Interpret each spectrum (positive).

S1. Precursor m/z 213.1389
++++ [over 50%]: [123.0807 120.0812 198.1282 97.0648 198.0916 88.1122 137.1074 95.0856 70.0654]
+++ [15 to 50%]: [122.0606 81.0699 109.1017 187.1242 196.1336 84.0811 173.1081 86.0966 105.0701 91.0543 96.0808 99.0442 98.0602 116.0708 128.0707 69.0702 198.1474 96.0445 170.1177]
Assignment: Composition C14H17N2+; not identified further. This ion alone may not settle the call. Eluted at 2.9 min.

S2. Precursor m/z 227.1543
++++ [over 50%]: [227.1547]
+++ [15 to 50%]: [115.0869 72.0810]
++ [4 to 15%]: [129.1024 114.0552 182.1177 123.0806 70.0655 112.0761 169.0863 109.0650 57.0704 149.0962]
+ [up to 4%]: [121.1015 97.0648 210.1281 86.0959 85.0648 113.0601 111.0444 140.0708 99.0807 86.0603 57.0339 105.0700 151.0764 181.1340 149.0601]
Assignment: Best ion formula, uncertain: C15H19N2+. This scan alone may not settle the call. Eluted at 3.0 min.

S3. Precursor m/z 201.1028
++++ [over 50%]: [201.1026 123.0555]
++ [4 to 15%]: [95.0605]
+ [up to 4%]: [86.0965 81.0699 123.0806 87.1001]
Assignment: C12H13N2O+; most likely C12H12N2O as [M+H]+. No structure assigned. Estimated probability 0.85. Eluted at 3.1 min.
Fragment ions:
m/z 201.1026 C12H13N2O+ precursor
m/z 123.0555 C6H7N2O+ loss of C6H6
m/z 95.0605 C5H7N2+ loss of C7H6O
m/z 81.0699 C6H9+ loss of C6H4N2O

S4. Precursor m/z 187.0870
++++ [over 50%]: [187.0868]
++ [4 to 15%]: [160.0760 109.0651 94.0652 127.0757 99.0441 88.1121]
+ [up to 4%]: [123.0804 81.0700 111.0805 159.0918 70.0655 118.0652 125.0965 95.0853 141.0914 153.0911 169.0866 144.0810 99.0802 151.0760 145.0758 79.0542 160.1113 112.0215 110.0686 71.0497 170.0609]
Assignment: C11H11N2O+; most likely C11H10N2O as [M+H]+. No structure assigned. This scan alone may not settle the call. Estimated probability 0.84. Eluted at 3.0 min.
Fragment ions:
m/z 187.0868 C11H11N2O+ precursor
m/z 170.0609 C11H8NO+ loss of NH3
m/z 160.0760 C10H10NO+ loss of HCN
m/z 159.0918 C10H11N2+ loss of CO
m/z 145.0758 C9H9N2+ loss of C2H2O
m/z 144.0810 C10H10N+ loss of HNCO
m/z 118.0652 C8H8N+ loss of C3H3NO
m/z 109.0651 C7H9O+ loss of C4H2N2
m/z 94.0652 C6H8N+ loss of C5H3NO
m/z 79.0542 C6H7+ loss of C5H4N2O
m/z 71.0497 C4H7O+ loss of C7H4N2

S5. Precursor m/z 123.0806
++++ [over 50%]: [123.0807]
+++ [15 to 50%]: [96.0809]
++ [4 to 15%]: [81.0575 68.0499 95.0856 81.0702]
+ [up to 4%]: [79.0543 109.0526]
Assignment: C8H11O+; most likely C8H10O as [M+H]+. No structure assigned. Eluted at 3.0 min.

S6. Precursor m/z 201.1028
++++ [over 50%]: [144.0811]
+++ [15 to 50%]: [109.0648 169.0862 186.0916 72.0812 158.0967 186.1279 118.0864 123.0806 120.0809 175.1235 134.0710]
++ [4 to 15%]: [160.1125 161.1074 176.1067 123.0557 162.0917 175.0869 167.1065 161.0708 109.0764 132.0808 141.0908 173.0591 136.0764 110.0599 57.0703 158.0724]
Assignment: C12H13N2O+; most likely C12H12N2O as [M+H]+. No structure assigned. This scan alone may not settle the call. Estimated probability 0.80. Eluted at 3.1 min.
Fragment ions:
m/z 175.0869 C10H11N2O+ loss of C2H2
m/z 162.0917 C10H12NO+ loss of C2HN
m/z 161.0708 C9H9N2O+ loss of C3H4
m/z 158.0967 C11H12N+ loss of HNCO
m/z 144.0811 C10H10N+ loss of C2H3NO
m/z 136.0764 C8H10NO+ loss of C4H3N
m/z 132.0808 C9H10N+ loss of C3H3NO
m/z 123.0806 C8H11O+ loss of C4H2N2
m/z 123.0557 C6H7N2O+ loss of C6H6
m/z 120.0809 C8H10N+ loss of C4H3NO
m/z 110.0599 C6H8NO+ loss of C6H5N
m/z 109.0764 C6H9N2+ loss of C6H4O
m/z 109.0648 C7H9O+ loss of C5H4N2
m/z 57.0703 C4H9+ loss of C8H4N2O

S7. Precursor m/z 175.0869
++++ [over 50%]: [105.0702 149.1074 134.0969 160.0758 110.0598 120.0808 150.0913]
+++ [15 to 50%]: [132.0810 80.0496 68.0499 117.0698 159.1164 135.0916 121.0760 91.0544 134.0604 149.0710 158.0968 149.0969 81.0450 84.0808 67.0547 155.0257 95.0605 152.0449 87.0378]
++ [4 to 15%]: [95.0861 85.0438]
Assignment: Best ion formula, uncertain: C10H11N2O+. Estimated probability 0.86. Eluted at 3.1 min.
Fragment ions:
m/z 149.0710 C8H9N2O+ loss of C2H2
m/z 134.0604 C8H8NO+ loss of C2H3N
m/z 132.0810 C9H10N+ loss of HNCO
m/z 121.0760 C7H9N2+ loss of C3H2O
m/z 120.0808 C8H10N+ loss of C2HNO
m/z 117.0698 C9H9+ loss of CH2N2O
m/z 110.0598 C6H8NO+ loss of C4H3N
m/z 105.0702 C8H9+ loss of C2H2N2O
m/z 95.0605 C5H7N2+ loss of C5H4O
m/z 91.0544 C7H7+ loss of C3H4N2O
m/z 81.0450 C4H5N2+ loss of C6H6O
m/z 80.0496 C5H6N+ loss of C5H5NO
m/z 68.0499 C4H6N+ loss of C6H5NO
m/z 67.0547 C5H7+ loss of C5H4N2O

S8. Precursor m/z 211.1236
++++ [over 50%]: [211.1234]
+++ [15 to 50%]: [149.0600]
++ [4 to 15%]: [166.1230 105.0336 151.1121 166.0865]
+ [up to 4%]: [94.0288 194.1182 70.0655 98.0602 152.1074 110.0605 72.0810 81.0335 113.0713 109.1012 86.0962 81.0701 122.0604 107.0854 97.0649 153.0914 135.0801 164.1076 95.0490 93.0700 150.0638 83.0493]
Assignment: Fragments with one fitting formula: 109.1012 C8H13+, 107.0854 C8H11+, 93.0700 C7H9+, 86.0962 C5H12N+, 81.0701 C6H9+, 72.0810 C4H10N+. No confident formula. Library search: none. Eluted at 3.0 min.

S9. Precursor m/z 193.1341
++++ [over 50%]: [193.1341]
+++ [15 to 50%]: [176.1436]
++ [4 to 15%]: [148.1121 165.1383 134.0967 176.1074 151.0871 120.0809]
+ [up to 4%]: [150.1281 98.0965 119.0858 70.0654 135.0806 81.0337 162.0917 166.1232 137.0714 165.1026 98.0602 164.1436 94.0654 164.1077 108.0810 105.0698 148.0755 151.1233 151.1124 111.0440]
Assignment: Composition C11H17N2O+; not identified further. This scan alone may not settle the call. Estimated probability 0.93. Eluted at 3.1 min.
Fragment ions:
m/z 193.1341 C11H17N2O+ precursor
m/z 176.1074 C11H14NO+ loss of NH3
m/z 166.1232 C10H16NO+ loss of HCN
m/z 165.1383 C10H17N2+ loss of CO
m/z 165.1026 C9H13N2O+ loss of C2H4
m/z 164.1077 C10H14NO+ loss of CH3N
m/z 162.0917 C10H12NO+ loss of CH5N
m/z 151.1233 C9H15N2+ loss of C2H2O
m/z 151.1124 C10H15O+ loss of CH2N2
m/z 151.0871 C8H11N2O+ loss of C3H6
m/z 150.1281 C10H16N+ loss of HNCO
m/z 148.1121 C10H14N+ loss of CH3NO
m/z 148.0755 C9H10NO+ loss of C2H7N
m/z 137.0714 C7H9N2O+ loss of C4H8
m/z 135.0806 C9H11O+ loss of C2H6N2
m/z 134.0967 C9H12N+ loss of C2H5NO
m/z 120.0809 C8H10N+ loss of C3H7NO
m/z 119.0858 C9H11+ loss of C2H6N2O
m/z 108.0810 C7H10N+ loss of C4H7NO
m/z 105.0698 C8H9+ loss of C3H8N2O
m/z 98.0965 C6H12N+ loss of C5H5NO
m/z 98.0602 C5H8NO+ loss of C6H9N
m/z 94.0654 C6H8N+ loss of C5H9NO
m/z 81.0337 C5H5O+ loss of C6H12N2
m/z 70.0654 C4H8N+ loss of C7H9NO

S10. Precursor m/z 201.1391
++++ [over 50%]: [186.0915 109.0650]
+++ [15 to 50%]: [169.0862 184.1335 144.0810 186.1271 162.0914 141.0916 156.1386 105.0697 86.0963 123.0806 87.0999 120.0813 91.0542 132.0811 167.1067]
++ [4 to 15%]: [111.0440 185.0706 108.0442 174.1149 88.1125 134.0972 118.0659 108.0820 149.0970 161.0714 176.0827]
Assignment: Best ion formula, uncertain: C13H17N2+. This scan alone may not settle the call. Much of the strong signal is not assigned to this ion. Eluted at 2.9 min.

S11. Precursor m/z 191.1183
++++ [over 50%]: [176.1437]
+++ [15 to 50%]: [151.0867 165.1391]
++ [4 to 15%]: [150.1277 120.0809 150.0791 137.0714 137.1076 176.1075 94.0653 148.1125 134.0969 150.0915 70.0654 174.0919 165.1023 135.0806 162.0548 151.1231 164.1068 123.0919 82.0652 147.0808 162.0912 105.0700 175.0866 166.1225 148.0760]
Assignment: Best ion formula, uncertain: C11H15N2O+. Much of the strong signal is not assigned to this ion. Eluted at 3.0 min.

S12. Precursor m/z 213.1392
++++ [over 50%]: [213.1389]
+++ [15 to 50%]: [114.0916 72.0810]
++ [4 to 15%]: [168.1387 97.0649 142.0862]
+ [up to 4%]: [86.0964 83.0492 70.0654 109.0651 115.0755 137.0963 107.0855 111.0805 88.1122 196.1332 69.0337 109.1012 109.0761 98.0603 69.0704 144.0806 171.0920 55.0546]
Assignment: Fragments with one fitting formula: 107.0855 C8H11+. No confident formula. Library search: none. Eluted at 3.1 min.

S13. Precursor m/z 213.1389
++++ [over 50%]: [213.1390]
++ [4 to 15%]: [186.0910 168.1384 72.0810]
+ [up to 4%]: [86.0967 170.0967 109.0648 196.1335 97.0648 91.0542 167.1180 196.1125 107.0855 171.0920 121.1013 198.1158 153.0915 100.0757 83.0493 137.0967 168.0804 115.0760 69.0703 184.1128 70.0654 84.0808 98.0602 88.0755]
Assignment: Best ion formula, uncertain: C14H17N2+. This ion alone may not settle the call. Eluted at 3.0 min.

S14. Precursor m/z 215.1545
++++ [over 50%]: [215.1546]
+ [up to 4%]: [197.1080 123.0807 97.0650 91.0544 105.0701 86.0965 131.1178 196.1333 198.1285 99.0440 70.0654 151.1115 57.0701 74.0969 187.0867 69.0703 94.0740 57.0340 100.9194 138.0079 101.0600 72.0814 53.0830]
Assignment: Composition C14H19N2+; not identified further. This scan alone may not settle the call. Eluted at 3.0 min.

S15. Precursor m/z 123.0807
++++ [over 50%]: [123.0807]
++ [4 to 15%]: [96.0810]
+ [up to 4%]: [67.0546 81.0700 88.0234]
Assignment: Composition C8H11O+; not identified further. Eluted at 3.0 min.

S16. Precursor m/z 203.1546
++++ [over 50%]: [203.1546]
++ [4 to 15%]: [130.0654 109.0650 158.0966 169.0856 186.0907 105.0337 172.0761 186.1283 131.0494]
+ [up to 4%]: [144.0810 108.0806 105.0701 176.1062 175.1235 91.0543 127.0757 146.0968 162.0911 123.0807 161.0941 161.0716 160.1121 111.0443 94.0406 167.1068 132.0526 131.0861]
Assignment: Best ion formula, uncertain: C13H19N2+. This scan alone may not settle the call. Eluted at 3.0 min.

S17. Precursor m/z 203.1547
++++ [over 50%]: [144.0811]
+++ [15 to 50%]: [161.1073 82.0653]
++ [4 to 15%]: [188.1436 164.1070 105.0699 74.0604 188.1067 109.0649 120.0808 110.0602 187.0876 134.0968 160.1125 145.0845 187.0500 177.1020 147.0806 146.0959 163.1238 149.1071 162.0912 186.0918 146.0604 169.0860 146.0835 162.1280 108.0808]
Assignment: Best ion formula, uncertain: C13H19N2+. This scan alone may not settle the call. Estimated probability 0.70. Eluted at 3.0 min.
Fragment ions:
m/z 163.1238 C10H15N2+ loss of C3H4
m/z 162.1280 C11H16N+ loss of C2H3N
m/z 161.1073 C10H13N2+ loss of C3H6
m/z 160.1125 C11H14N+ loss of C2H5N
m/z 149.1071 C9H13N2+ loss of C4H6
m/z 146.0959 C10H12N+ loss of C3H7N
m/z 144.0811 C10H10N+ loss of C3H9N
m/z 134.0968 C9H12N+ loss of C4H7N
m/z 120.0808 C8H10N+ loss of C5H9N
m/z 108.0808 C7H10N+ loss of C6H9N
m/z 105.0699 C8H9+ loss of C5H10N2
m/z 82.0653 C5H8N+ loss of C8H11N

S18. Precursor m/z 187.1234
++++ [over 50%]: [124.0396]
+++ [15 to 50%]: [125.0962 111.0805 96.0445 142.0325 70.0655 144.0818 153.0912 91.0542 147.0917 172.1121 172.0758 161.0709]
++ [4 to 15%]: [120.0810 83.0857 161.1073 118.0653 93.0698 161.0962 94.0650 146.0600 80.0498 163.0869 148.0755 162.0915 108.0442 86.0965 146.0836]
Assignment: Best ion formula, uncertain: C12H15N2+. This scan alone may not settle the call. Much of the strong signal is not assigned to this ion. Eluted at 2.9 min.

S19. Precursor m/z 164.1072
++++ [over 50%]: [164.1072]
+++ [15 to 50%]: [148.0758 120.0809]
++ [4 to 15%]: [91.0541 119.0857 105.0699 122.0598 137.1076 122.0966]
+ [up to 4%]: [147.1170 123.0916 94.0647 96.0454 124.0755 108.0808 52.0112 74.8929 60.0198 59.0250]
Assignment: C10H14NO+; most likely C10H13NO as [M+H]+. No structure assigned. Estimated probability 0.86. Eluted at 3.0 min.
Fragment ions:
m/z 164.1072 C10H14NO+ precursor
m/z 148.0758 C9H10NO+ loss of CH4
m/z 124.0755 C7H10NO+ loss of C3H4
m/z 122.0966 C8H12N+ loss of C2H2O
m/z 122.0598 C7H8NO+ loss of C3H6
m/z 120.0809 C8H10N+ loss of C2H4O
m/z 119.0857 C9H11+ loss of CH3NO
m/z 108.0808 C7H10N+ loss of C3H4O
m/z 105.0699 C8H9+ loss of C2H5NO
m/z 96.0454 C5H6NO+ loss of C5H8
m/z 94.0647 C6H8N+ loss of C4H6O
m/z 91.0541 C7H7+ loss of C3H7NO

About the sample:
Species: Homo sapiens
MS platform: Q Exactive
Study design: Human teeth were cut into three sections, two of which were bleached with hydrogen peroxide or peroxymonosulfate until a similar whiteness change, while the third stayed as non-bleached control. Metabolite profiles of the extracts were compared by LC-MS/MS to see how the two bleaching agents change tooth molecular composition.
Material: tooth crown (enamel and dentin)
Treatment: hydrogen peroxide bleaching
Method: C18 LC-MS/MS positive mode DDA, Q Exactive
Dataset: phase 3 300 human teeth samples
